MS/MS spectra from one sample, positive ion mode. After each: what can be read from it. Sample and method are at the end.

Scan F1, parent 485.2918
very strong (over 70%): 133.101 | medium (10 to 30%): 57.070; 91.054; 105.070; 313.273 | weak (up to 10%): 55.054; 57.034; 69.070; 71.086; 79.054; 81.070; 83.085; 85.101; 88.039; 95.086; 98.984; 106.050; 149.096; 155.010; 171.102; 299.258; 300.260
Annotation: By mass alone: 133.101 C10H13+, 105.070 C8H9+, 91.054 C7H7+, 88.039 C3H6NO2+, 71.086 C5H11+, 57.070 C4H9+. Commonly read as 91.054 (benzyl or tropylium), though other structures fit. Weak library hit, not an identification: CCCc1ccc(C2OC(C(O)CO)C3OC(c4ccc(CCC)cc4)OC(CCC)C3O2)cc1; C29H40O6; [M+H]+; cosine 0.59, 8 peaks. It comes off at 8.0 min.

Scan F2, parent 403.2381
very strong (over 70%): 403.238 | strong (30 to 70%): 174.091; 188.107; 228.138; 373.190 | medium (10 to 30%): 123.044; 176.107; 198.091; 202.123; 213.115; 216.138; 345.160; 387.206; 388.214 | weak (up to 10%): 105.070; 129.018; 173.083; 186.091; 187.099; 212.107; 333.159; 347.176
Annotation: Neutral losses: C4H8 to 347.176. Candidate ion formulas, none certain: C26H31N2O2+ (97% of fragment height). If right, neutral C26H30N2O2, [M+H]+. Assuming C26H31N2O2+: assigned ions: 387.206 C25H27N2O2+, 373.190 C24H25N2O2+, 347.176 C22H23N2O2+, 345.160 C22H21N2O2+, 333.159 C21H21N2O2+, 228.138 C15H18NO+, 216.138 C14H18NO+, 212.107 C14H14NO+, 202.123 C13H16NO+, 198.091 C13H12NO+, 188.107 C12H14NO+, 186.091 C12H12NO+, 176.107 C11H14NO+, 174.091 C11H12NO+, 123.044 C7H7O2+, 105.070 C8H9+. It comes off at 8.0 min.

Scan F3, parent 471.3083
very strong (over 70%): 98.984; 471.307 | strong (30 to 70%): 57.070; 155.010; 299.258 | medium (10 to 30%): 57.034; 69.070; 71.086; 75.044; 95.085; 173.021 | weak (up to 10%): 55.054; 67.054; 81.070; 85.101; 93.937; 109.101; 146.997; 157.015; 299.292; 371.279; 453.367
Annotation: A weak lead: LPG O-16:0, C22H47O8P, [M+H]+. (p = 0.65). It comes off at 8.1 min.
Fragment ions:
- 471.307 = C22H48O8P+ (precursor)
- 371.279 = C21H39O5+ (CH9O3P lost)
- 299.258 = C18H35O3+ (C4H13O5P lost)
- 173.021 = C3H10O6P+
- 155.010 = C3H8O5P+
- 109.101 = C8H13+
- 98.984 = H4O4P+
- 95.085 = C7H11+
- 85.101 = C6H13+
- 81.070 = C6H9+
- 75.044 = C3H7O2+
- 71.086 = C5H11+
- 69.070 = C5H9+
- 67.054 = C5H7+
- 57.070 = C4H9+
- 57.034 = C3H5O+
- 55.054 = C4H7+

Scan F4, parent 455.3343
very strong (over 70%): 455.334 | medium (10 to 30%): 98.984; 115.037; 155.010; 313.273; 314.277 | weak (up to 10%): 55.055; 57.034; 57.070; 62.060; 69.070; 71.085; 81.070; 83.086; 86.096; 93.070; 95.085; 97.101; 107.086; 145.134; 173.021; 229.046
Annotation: By mass alone: 145.134 C7H17N2O+, 107.086 C8H11+, 97.101 C7H13+, 95.085 C7H11+, 93.070 C7H9+, 86.096 C5H12N+, 83.086 C6H11+, 81.070 C6H9+, 71.085 C5H11+, 69.070 C5H9+, 62.060 C2H8NO+, 57.070 C4H9+, 57.034 C3H5O+, 55.055 C4H7+. Commonly read as 86.096 (leucine or isoleucine immonium), though other structures fit. It comes off at 8.1 min.

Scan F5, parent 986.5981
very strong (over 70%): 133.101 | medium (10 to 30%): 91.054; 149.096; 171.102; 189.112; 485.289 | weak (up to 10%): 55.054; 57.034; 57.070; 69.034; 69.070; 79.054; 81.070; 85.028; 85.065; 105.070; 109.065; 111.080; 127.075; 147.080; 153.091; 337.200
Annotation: [2M+NH4]+ of C29H40O6, probably CCCc1ccc(C2OC(C(O)CO)C3OC(c4ccc(CCC)cc4)OC(CCC)C3O2)cc1. This ion alone may not settle the call. (p = 0.75). It comes off at 8.1 min.
Fragment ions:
- 485.289 = C29H41O6+
- 337.200 = C19H29O5+
- 189.112 = C9H17O4+
- 171.102 = C9H15O3+
- 153.091 = C9H13O2+
- 149.096 = C10H13O+
- 133.101 = C10H13+
- 127.075 = C7H11O2+
- 111.080 = C7H11O+
- 91.054 = C7H7+ benzyl/tropylium
- 85.065 = C5H9O+
- 81.070 = C6H9+
- 79.054 = C6H7+
- 57.070 = C4H9+

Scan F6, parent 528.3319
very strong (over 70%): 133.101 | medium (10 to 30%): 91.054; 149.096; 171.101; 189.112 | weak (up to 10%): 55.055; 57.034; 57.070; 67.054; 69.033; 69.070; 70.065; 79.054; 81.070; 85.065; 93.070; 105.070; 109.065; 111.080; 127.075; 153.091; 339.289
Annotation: Best ion formula, uncertain: C31H46NO6+. (p = 0.58). It comes off at 8.1 min.
Fragment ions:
- 339.289 = C21H39O3+ (C10H7NO3 lost)
- 189.112 = C9H17O4+
- 171.101 = C9H15O3+
- 153.091 = C9H13O2+
- 149.096 = C10H13O+
- 133.101 = C10H13+
- 127.075 = C7H11O2+
- 111.080 = C7H11O+
- 105.070 = C8H9+
- 93.070 = C7H9+
- 91.054 = C7H7+
- 85.065 = C5H9O+
- 81.070 = C6H9+
- 79.054 = C6H7+
- 69.070 = C5H9+
- 57.070 = C4H9+
- 55.055 = C4H7+

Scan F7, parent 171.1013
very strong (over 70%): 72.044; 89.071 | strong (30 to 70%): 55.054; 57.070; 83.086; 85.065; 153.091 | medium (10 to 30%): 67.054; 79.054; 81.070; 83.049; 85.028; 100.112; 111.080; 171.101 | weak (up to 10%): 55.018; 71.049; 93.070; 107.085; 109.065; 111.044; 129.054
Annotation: Best ion formula, uncertain: C9H15O3+. (p = 0.81). It comes off at 8.1 min.
Fragment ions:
- 171.101 = C9H15O3+ (precursor)
- 153.091 = C9H13O2+ (H2O lost)
- 129.054 = C6H9O3+ (C3H6 lost)
- 111.080 = C7H11O+ (C2H4O2 lost)
- 111.044 = C6H7O2+ (C3H8O lost)
- 109.065 = C7H9O+ (C2H6O2 lost)
- 107.085 = C8H11+ (CH2O2 + H2O lost)
- 93.070 = C7H9+ (C2H6O3 lost)
- 85.065 = C5H9O+ (C4H6O2 lost)
- 85.028 = C4H5O2+ (C5H10O lost)
- 83.086 = C6H11+ (C3H4O3 lost)
- 83.049 = C5H7O+ (C4H8O2 lost)
- 81.070 = C6H9+ (C3H6O3 lost)
- 79.054 = C6H7+ (C3H8O3 lost)
- 71.049 = C4H7O+ (C5H8O2 lost)
- 67.054 = C5H7+ (C4H8O3 lost)
- 57.070 = C4H9+ (C5H6O3 lost)
- 55.054 = C4H7+ (C5H8O3 lost)
- 55.018 = C3H3O+ (C6H12O2 lost)

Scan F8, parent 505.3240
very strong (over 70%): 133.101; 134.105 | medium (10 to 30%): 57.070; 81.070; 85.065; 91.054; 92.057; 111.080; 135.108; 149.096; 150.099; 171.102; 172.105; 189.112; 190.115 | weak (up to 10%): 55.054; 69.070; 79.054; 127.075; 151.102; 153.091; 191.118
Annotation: By mass alone: 171.102 C9H15O3+, 149.096 C10H13O+, 133.101 C10H13+, 127.075 C7H11O2+, 111.080 C7H11O+, 91.054 C7H7+, 85.065 C5H9O+, 81.070 C6H9+, 79.054 C6H7+, 69.070 C5H9+, 57.070 C4H9+, 55.054 C4H7+. Commonly read as 91.054 (benzyl or tropylium), though other structures fit. It comes off at 8.1 min.

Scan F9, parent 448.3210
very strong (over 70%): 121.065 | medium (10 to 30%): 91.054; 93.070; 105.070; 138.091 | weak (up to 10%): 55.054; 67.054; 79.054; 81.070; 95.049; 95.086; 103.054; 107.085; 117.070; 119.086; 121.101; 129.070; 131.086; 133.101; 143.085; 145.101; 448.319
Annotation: C28H43NNaO2+; most likely C28H43NO2 as [M+Na]+. No structure assigned. (p = 0.77). It comes off at 8.1 min.
Fragment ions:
- 448.319 = C28H43NNaO2+ (precursor)
- 145.101 = C11H13+
- 138.091 = C8H12NO+
- 133.101 = C10H13+
- 131.086 = C10H11+
- 121.065 = C8H9O+
- 119.086 = C9H11+
- 117.070 = C9H9+
- 107.085 = C8H11+
- 105.070 = C8H9+
- 103.054 = C8H7+
- 95.086 = C7H11+
- 93.070 = C7H9+
- 91.054 = C7H7+
- 81.070 = C6H9+
- 79.054 = C6H7+
- 67.054 = C5H7+

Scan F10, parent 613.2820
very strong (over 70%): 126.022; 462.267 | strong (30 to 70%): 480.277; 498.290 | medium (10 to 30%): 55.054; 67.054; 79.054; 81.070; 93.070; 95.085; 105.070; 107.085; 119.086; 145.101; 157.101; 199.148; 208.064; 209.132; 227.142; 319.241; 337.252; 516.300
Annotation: Ion formula C26H49N2O10S2+; adduct and structure open. Class: Steroids and steroid derivatives. (p = 0.97). It comes off at 8.1 min.
Fragment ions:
- 516.300 = C26H46NO7S+ (H3NO3S lost)
- 227.142 = C16H19O+
- 208.064 = C7H14NO4S+
- 199.148 = C15H19+
- 157.101 = C12H13+
- 145.101 = C11H13+
- 126.022 = C2H8NO3S+
- 119.086 = C9H11+
- 107.085 = C8H11+
- 105.070 = C8H9+
- 95.085 = C7H11+
- 93.070 = C7H9+
- 81.070 = C6H9+
- 79.054 = C6H7+
- 67.054 = C5H7+
- 55.054 = C4H7+

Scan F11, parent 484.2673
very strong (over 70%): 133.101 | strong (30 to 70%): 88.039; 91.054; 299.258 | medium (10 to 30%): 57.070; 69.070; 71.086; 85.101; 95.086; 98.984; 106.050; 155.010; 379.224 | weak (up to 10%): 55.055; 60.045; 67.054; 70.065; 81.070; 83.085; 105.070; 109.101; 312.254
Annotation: A weak lead: LPS 15:0, C21H42NO9P, [M+H]+. (p = 0.58). It comes off at 8.2 min.
Fragment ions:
- 379.224 = C18H36O6P+ (C3H7NO3 lost)
- 312.254 = C18H34NO3+ (C3H9O6P lost)
- 299.258 = C18H35O3+ (C3H8NO6P lost)
- 155.010 = C3H8O5P+
- 133.101 = C10H13+
- 109.101 = C8H13+
- 106.050 = C3H8NO3+
- 105.070 = C8H9+
- 98.984 = H4O4P+
- 95.086 = C7H11+
- 91.054 = C7H7+
- 88.039 = C3H6NO2+
- 85.101 = C6H13+
- 83.085 = C6H11+
- 81.070 = C6H9+
- 71.086 = C5H11+
- 70.065 = C4H8N+
- 69.070 = C5H9+
- 67.054 = C5H7+
- 60.045 = C2H6NO+
- 57.070 = C4H9+
- 55.055 = C4H7+

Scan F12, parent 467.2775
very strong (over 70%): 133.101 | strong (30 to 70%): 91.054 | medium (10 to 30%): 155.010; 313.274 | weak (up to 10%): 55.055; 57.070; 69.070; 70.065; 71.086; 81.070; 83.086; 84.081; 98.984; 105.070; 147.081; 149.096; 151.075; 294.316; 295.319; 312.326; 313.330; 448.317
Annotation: Best ion formula, uncertain: C22H44O8P+. (p = 0.82). It comes off at 8.2 min.
Fragment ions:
- 313.274 = C19H37O3+ (C3H7O5P lost)
- 155.010 = C3H8O5P+
- 151.075 = C9H11O2+
- 147.081 = C10H11O+
- 133.101 = C10H13+
- 105.070 = C8H9+
- 98.984 = H4O4P+
- 91.054 = C7H7+
- 69.070 = C5H9+

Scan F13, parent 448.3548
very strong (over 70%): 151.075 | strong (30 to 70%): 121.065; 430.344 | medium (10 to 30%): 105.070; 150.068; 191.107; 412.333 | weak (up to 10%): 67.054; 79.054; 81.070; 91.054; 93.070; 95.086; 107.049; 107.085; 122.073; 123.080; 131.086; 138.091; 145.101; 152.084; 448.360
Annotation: Neutral losses: H2O to 430.344, 2 H2O to 412.333. Candidate ion formulas, none certain: C26H46N3O3+ (100% of fragment height). If right, neutral C26H45N3O3, [M+H]+. Assuming C26H46N3O3+: assigned ions: 430.344 C26H44N3O2+, 412.333 C26H42N3O+, 191.107 C12H15O2+, 151.075 C9H11O2+, 138.091 C8H12NO+, 123.080 C8H11O+, 121.065 C8H9O+, 105.070 C8H9+, 95.086 C7H11+, 93.070 C7H9+, 91.054 C7H7+, 81.070 C6H9+, 79.054 C6H7+, 67.054 C5H7+. It comes off at 8.2 min.

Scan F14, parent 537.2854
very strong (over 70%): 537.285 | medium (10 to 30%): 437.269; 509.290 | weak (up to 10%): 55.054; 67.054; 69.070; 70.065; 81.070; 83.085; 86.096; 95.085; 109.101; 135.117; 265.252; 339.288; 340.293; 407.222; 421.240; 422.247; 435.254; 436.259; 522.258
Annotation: Best ion formula, uncertain: C33H37N4O3+. (p = 0.52). It comes off at 8.3 min.
Fragment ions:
- 537.285 = C33H37N4O3+ (precursor)
- 509.290 = C32H37N4O2+ (CO lost)
- 437.269 = C29H33N4+ (C4H4O3 lost)
- 435.254 = C29H31N4+ (C4H6O3 lost)
- 422.247 = C30H32NO+ (C3H5N3O2 lost)
- 421.240 = C28H29N4+ (C5H8O3 lost)
- 407.222 = C27H27N4+ (C6H10O3 lost)
- 135.117 = C10H15+
- 109.101 = C8H13+
- 95.085 = C7H11+
- 86.096 = C5H12N+
- 83.085 = C6H11+
- 81.070 = C6H9+
- 70.065 = C4H8N+
- 69.070 = C5H9+
- 67.054 = C5H7+
- 55.054 = C4H7+

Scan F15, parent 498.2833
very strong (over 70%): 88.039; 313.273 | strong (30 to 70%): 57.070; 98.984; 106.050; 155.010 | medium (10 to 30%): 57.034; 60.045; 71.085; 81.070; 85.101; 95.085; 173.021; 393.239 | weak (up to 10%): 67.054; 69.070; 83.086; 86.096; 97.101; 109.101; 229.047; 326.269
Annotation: A weak lead: LPS 16:0, C22H44NO9P, [M+H]+. (p = 0.61). It comes off at 8.4 min.
Fragment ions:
- 393.239 = C19H38O6P+ (C3H7NO3 lost)
- 326.269 = C19H36NO3+ (C3H9O6P lost)
- 313.273 = C19H37O3+ (C3H8NO6P lost)
- 229.047 = C6H14O7P+
- 173.021 = C3H10O6P+
- 155.010 = C3H8O5P+
- 109.101 = C8H13+
- 106.050 = C3H8NO3+
- 98.984 = H4O4P+
- 97.101 = C7H13+
- 95.085 = C7H11+
- 88.039 = C3H6NO2+
- 86.096 = C5H12N+
- 85.101 = C6H13+
- 83.086 = C6H11+
- 81.070 = C6H9+
- 71.085 = C5H11+
- 69.070 = C5H9+
- 67.054 = C5H7+
- 60.045 = C2H6NO+
- 57.070 = C4H9+
- 57.034 = C3H5O+

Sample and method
Organism or sample type: Mus musculus
MS platform: Q Exactive
Strain: C57BL/6J
Method: Q Exactive
Material: feces
Project: Hyperglycemic Gut Antibiotic Resilience
Keywords: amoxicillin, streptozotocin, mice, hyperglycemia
